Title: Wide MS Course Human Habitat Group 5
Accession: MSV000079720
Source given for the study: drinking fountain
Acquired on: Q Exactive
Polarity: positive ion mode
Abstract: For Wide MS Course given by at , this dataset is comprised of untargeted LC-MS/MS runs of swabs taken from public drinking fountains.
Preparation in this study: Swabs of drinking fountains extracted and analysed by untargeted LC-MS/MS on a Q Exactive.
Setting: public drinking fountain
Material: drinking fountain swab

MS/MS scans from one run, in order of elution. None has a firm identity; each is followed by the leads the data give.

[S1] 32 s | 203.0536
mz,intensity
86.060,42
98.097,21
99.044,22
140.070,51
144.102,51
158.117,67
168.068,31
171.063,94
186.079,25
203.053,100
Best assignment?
Small ions: 99.044 C5H7O2+.

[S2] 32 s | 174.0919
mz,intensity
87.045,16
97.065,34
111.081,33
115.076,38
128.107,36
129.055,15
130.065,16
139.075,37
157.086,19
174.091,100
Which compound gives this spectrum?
Small ions: 130.065 C9H8N+.

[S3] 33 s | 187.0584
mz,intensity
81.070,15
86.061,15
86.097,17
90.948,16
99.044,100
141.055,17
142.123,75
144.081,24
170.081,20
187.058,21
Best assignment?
Small ions: 141.055 C7H9O3+.

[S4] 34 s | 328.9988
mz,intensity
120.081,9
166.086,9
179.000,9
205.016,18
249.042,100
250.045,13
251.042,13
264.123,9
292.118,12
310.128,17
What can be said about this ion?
Precursor loses SO3 to 249.042. Small ions: 120.081 C8H10N+. Tentative formulas, best first: C12H10ClN2O5S+ (score 0.20, explains 49%).

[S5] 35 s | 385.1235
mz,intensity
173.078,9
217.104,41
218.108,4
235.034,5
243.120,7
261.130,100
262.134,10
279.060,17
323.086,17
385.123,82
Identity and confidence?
[M+Na]+ of C12H27O10P; best candidate, uncertain: hexaethylene glycol monophosphate, O=P(O)(O)OCCOCCOCCOCCOCCOCCO. Class: Organic phosphoric acids and derivatives.
Peak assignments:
- m/z 385.123 precursor
- m/z 323.086 C10H21NaO8P+ (C2H6O2 lost)
- m/z 279.060 C8H17NaO7P+
- m/z 261.130 C10H22NaO6+
- m/z 243.120 C10H20NaO5+
- m/z 235.034 C6H13NaO6P+
- m/z 217.104 C8H18NaO5+
- m/z 173.078 C6H14NaO4+
Candidates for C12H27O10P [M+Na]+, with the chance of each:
- 0.64 hexaethylene glycol monophosphate, O=P(O)(O)OCCOCCOCCOCCOCCOCCO
- 0.36 other

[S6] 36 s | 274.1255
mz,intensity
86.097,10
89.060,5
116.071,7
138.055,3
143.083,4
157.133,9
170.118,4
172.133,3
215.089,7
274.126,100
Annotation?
Small ions: 116.071 C5H10NO2+, 89.060 C4H9O2+, 86.097 C5H12N+.

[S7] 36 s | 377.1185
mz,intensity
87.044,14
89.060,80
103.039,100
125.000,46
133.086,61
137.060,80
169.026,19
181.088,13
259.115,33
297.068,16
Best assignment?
Small ions: 103.039 C4H7O3+, 89.060 C4H9O2+, 87.044 C4H7O2+.

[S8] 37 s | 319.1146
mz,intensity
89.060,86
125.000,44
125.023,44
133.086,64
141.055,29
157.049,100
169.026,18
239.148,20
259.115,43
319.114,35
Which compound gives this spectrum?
Likely formula C10H23O9P ([M+H]+, ion C10H24O9P+).
Peak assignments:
- m/z 319.114 precursor
- m/z 239.148 C10H23O6+ (HPO3 lost)
- m/z 169.026 C4H10O5P+
- m/z 157.049 C7H9O4+
- m/z 141.055 C7H9O3+
- m/z 125.023 C6H5O3+
- m/z 125.000 C2H6O4P+
- m/z 89.060 C4H9O2+
Candidates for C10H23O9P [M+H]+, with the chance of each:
- 0.21 O=P(O)(O)OCCOCCOCCOCCOCCO (in silico)
- 0.79 other

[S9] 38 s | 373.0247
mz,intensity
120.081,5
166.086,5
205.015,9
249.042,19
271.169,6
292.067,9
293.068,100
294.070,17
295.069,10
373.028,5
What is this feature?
Precursor loses SO3 to 293.068. Small ions: 120.081 C8H10N+.

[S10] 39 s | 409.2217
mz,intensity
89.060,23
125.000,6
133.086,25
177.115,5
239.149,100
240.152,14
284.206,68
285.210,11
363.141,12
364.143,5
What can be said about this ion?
Small ions: 89.060 C4H9O2+.

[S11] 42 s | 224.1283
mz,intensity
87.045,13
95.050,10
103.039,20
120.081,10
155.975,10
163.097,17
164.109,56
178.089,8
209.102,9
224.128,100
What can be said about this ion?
Best ion formula, uncertain: C12H18NO3+.

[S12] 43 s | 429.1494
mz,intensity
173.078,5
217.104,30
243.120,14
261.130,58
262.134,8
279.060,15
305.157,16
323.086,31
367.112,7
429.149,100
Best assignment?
Best ion formula, uncertain: C14H31NaO11P+.
Peak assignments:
- m/z 429.149 precursor
- m/z 367.112 C12H25NaO9P+ (C2H6O2 lost)
- m/z 323.086 C10H21NaO8P+
- m/z 305.157 C12H26NaO7+
- m/z 279.060 C8H17NaO7P+
- m/z 261.130 C10H22NaO6+
- m/z 243.120 C10H20NaO5+
- m/z 217.104 C8H18NaO5+
- m/z 173.078 C6H14NaO4+
Candidates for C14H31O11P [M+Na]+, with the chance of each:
- 0.11 O=P(O)(O)OCCOCCOCCOCCOCCOCCOCCO (in silico)
- 0.05 O=P(O)(OCCO)OCCOCCOCCOCCOCCOCCO (in silico)
- 0.84 other

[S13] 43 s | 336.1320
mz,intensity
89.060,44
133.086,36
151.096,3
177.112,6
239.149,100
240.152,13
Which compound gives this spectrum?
[M+NH4]+ of C10H22O9S; best candidate, uncertain: O=S(=O)(O)OCCOCCOCCOCCOCCO.
Peak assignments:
- m/z 239.149 C10H23O6+ (H3NO3S lost)
- m/z 89.060 C4H9O2+
Candidates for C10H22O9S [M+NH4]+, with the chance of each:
- 0.69 O=S(=O)(O)OCCOCCOCCOCCOCCO
- 0.31 other

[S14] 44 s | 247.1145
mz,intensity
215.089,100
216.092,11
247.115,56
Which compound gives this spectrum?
Best ion formula, uncertain: C9H20NaO6+. This scan alone may not settle the call.
Peak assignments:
- m/z 247.115 precursor
- m/z 215.089 C8H16NaO5+ (CH4O lost)

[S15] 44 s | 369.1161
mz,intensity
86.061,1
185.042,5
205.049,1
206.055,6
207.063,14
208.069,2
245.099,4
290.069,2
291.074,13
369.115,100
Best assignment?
Likely formula C15H22O9 ([M+Na]+, ion C15H22NaO9+).
Peak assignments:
- m/z 369.115 precursor
- m/z 245.099 C9H18NaO6+
- m/z 207.063 C9H12NaO4+
- m/z 206.055 C9H11NaO4+•
- m/z 185.042 C6H10NaO5+

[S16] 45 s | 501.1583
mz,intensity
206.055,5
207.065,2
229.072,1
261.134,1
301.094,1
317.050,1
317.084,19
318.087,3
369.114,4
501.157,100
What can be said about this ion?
Tentatively COc1cc(OC)c(OC2OC(COC3OCC(O)(CO)C3O)C(O)C(O)C2O)c(OC)c1 or a related isomer (C20H30O13, [M+Na]+). Class: Organooxygen compounds.
Peak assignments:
- m/z 501.157 precursor
- m/z 369.114 C15H22NaO9+
- m/z 317.084 C11H18NaO9+
- m/z 317.050 C12H13O10+
- m/z 261.134 C12H21O6+
- m/z 229.072 C10H13O6+
- m/z 207.065 C11H11O4+
- m/z 206.055 C9H11NaO4+•

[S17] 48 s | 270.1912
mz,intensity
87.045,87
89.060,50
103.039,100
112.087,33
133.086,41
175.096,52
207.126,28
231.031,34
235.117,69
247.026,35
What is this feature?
Best ion formula, uncertain: C11H28NO6+. This scan alone may not settle the call.

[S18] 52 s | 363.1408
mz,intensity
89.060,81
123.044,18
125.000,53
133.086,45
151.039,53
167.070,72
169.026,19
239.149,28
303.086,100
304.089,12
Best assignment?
Likely formula C12H27O10P ([M+H]+, ion C12H28O10P+).
Peak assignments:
- m/z 239.149 C10H23O6+
- m/z 169.026 C4H10O5P+
- m/z 167.070 C9H11O3+
- m/z 151.039 C8H7O3+
- m/z 125.000 C2H6O4P+
- m/z 123.044 C7H7O2+
- m/z 89.060 C4H9O2+
Candidates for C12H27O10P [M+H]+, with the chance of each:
- 0.36 hexaethylene glycol monophosphate, O=P(O)(O)OCCOCCOCCOCCOCCOCCO
- 0.64 other

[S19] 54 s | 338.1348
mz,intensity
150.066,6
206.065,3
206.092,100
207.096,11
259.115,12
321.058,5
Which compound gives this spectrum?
Precursor loses C5H8O4 to 206.092. Tentative formulas, best first: C15H20N3O6+ (score 0.27, explains 55%).

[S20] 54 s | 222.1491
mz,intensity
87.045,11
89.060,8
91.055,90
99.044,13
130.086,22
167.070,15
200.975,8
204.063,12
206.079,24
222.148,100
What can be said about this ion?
Best ion formula, uncertain: C13H20NO2+.
Peak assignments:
- m/z 222.148 precursor
- m/z 130.086 C6H12NO2+ (C7H8 lost)
- m/z 99.044 C5H7O2+
- m/z 91.055 C7H7+
- m/z 87.045 C4H7O2+

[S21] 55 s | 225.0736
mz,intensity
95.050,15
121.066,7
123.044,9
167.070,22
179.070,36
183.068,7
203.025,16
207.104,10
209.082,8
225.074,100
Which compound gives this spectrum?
Best ion formula, uncertain: C9H14NaO5+. Another ion of the same compound would help confirm this.

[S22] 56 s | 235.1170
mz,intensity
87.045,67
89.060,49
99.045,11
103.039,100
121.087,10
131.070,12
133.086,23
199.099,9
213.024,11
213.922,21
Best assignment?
Best ion formula, uncertain: C10H19O6+.
Peak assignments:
- m/z 131.070 C6H11O3+
- m/z 103.039 C4H7O3+
- m/z 99.045 C5H7O2+
- m/z 89.060 C4H9O2+
- m/z 87.045 C4H7O2+

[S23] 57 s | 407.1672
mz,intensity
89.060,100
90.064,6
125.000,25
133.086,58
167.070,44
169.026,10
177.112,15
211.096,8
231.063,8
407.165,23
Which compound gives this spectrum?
Likely formula C14H31O11P ([M+H]+, ion C14H32O11P+).
Peak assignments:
- m/z 407.165 precursor
- m/z 231.063 C6H16O7P+
- m/z 211.096 C11H15O4+
- m/z 169.026 C4H10O5P+
- m/z 167.070 C9H11O3+
- m/z 125.000 C2H6O4P+
- m/z 89.060 C4H9O2+
Candidates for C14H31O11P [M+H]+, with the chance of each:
- 0.20 O=P(O)(O)OCCOCCOCCOCCOCCOCCOCCO (in silico)
- 0.80 other

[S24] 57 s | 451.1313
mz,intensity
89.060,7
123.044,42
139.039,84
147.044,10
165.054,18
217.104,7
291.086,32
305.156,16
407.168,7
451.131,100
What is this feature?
Small ions: 139.039 C7H7O3+, 123.044 C7H7O2+, 89.060 C4H9O2+. Tentative formulas, best first: C18H24N2NaO10+ (score 0.22, explains 84%).

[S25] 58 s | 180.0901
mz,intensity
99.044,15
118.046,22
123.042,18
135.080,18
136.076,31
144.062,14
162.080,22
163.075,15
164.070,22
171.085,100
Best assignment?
Precursor loses H2O to 162.080. Small ions: 136.076 C8H10NO+, 135.080 C9H11O+.

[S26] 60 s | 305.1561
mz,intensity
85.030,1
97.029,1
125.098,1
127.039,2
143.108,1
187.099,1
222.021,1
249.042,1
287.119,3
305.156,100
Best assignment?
Small ions: 97.029 C5H5O2+.

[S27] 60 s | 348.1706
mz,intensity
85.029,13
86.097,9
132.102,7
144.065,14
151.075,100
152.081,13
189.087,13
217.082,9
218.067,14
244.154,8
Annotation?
Small ions: 144.065 C6H10NO3+, 132.102 C6H14NO2+, 86.097 C5H12N+, 85.029 C4H5O2+.

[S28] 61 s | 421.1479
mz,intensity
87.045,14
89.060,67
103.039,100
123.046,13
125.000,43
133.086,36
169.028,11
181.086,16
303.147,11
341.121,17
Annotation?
Small ions: 103.039 C4H7O3+, 89.060 C4H9O2+, 87.045 C4H7O2+.

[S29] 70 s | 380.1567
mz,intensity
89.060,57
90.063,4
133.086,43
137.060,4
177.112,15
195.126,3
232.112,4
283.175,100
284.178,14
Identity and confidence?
[M+NH4]+ of C12H26O10S; best candidate, uncertain: O=S(=O)(O)OCCOCCOCCOCCOCCOCCO. Class: Organic sulfuric acids and derivatives.
Peak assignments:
- m/z 283.175 C12H27O7+ (H3NO3S lost)
- m/z 89.060 C4H9O2+
Candidates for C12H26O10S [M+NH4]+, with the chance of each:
- 0.62 O=S(=O)(O)OCCOCCOCCOCCOCCOCCO
- 0.38 other

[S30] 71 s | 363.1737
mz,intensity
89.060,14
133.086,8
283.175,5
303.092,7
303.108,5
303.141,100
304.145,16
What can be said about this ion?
Small ions: 89.060 C4H9O2+. Tentative formulas, best first: C19H27N2O3S+ (score 0.33, explains 66%).
